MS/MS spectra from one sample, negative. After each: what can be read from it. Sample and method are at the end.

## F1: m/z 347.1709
50.0953	12
53.6947	15
59.0138	100	C2H3O2-
87.0091	16	C3H3O3-
91.2922	13
109.5729	15
287.1167	17
What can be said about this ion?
Ion formula C16H27O8-; adduct and structure open. Estimated probability 0.98. The spectrum may be mixed. It comes off at 14.1 min. Collision energy 30.

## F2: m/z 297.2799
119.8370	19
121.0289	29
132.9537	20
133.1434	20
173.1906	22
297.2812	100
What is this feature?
Best ion formula, uncertain: C19H37O2-. The spectrum may be mixed. It comes off at 14.3 min. Collision energy 30.

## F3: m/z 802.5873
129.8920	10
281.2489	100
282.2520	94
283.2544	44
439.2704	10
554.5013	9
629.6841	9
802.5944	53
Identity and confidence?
Ion formula C44H83NO9P-; adduct and structure open. What was isolated is the M+2 isotope of that ion. It comes off at 14.3 min. Collision energy 30.

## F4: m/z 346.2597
59.0139	100	C2H3O2-
62.4166	12
80.3567	11
109.5306	14
158.5435	11
192.2426	13
204.6051	12
262.7711	10
Annotation?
Ion formula C18H36NO5-; adduct and structure open. Estimated probability 0.97. It comes off at 14.0 min. Collision energy 30.

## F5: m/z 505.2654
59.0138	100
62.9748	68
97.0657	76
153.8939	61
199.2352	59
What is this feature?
Best ion formula, uncertain: C24H41O11-. Another ion of the same compound would help confirm this. Some main peaks are unassigned, so the spectrum may be mixed. It comes off at 14.4 min. Collision energy 30.

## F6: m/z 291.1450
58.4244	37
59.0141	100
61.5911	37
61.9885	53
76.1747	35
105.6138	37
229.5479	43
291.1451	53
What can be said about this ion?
Ion formula C13H23O7-; adduct and structure open. Another ion of the same compound would help confirm this. Some main peaks are unassigned, so the spectrum may be mixed. It comes off at 14.1 min. Collision energy 30.

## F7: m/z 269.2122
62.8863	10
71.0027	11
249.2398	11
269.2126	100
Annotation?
Best ion formula, uncertain: C16H29O3-. A better scan would help confirm this. The spectrum may be mixed. It comes off at 14.3 min. Collision energy 30.

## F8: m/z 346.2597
59.0138	100	C2H3O2-
86.5402	12
93.2100	11
105.0594	12	C7H7N-•
223.5838	14
323.0720	12
Which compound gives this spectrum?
Ion formula C18H36NO5-; adduct and structure open. Estimated probability 0.93. It comes off at 14.3 min. Collision energy 30.

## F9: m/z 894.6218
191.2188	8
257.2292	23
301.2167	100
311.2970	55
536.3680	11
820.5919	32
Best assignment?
Tentatively the lipid PC 40:5 (C48H86NO8P, [M+CH3COO]-). It comes off at 14.4 min. Collision energy 30.

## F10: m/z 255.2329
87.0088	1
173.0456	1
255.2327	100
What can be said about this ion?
Best ion formula, uncertain: C16H31O2-. A better scan would help confirm this. It comes off at 14.2 min. Collision energy 30.

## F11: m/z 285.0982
57.0527	28
59.0138	100	C2H3O2-
136.1666	24
214.8879	29
Annotation?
Best ion formula, uncertain: C13H17O7-. A better scan would help confirm this. Estimated probability 0.89. The spectrum may be mixed. It comes off at 14.3 min. Collision energy 30.

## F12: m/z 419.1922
57.0344	28	C3H5O-
59.0139	100	C2H3O2-
97.0657	37	C6H9O-
113.0610	57	C6H9O2-
183.0645	22
221.0063	22
What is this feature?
Best ion formula, uncertain: C19H31O10-. A better scan would help confirm this. Estimated probability 0.80. The spectrum may be mixed. It comes off at 14.1 min. Collision energy 30.

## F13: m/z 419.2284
55.0482	23
59.0140	100	C2H3O2-
63.9127	25
89.0230	22
97.0661	85	C6H9O-
99.0458	34	C5H7O2-
113.0608	38	C6H9O2-
330.6904	22
393.9387	28
What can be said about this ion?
Ion formula C20H35O9-; adduct and structure open. A better scan would help confirm this. Estimated probability 0.92. The spectrum may be mixed. It comes off at 14.0 min. Collision energy 30.

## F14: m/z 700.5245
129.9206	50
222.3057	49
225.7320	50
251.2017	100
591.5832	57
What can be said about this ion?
Best ion formula, uncertain: C43H71O7-. What was isolated is the M+1 isotope of that ion. The spectrum may be mixed. It comes off at 14.4 min. Collision energy 30.

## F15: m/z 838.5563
128.9852	8
151.9499	7
197.9936	7	C5H6NNaO4P-
281.2489	100	C18H33O2-
281.2852	8	C19H37O-
282.2537	9
436.9153	9
512.8615	8
756.5514	42	C40H80NNaO8P-
757.5581	11
Identity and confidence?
Best ion formula, uncertain: C44H82NNaO10P-. Another ion of the same compound would help confirm this. Estimated probability 0.57. It comes off at 14.2 min. Collision energy 30.

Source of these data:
Organism: Caenorhabditis elegans
Mass spectrometer: Thermo Orbitrap ID-X Tribrid
Study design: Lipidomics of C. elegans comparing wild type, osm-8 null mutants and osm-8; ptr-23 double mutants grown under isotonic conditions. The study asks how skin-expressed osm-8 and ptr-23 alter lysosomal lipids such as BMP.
Medium: NGM plates with OP50, 51 mM NaCl
Genotype: osm-8(dr170) mutant
Method: negative mode lipidomics, C18
Time: day 1 adult
Material: whole worms (day 1 adults)
Study: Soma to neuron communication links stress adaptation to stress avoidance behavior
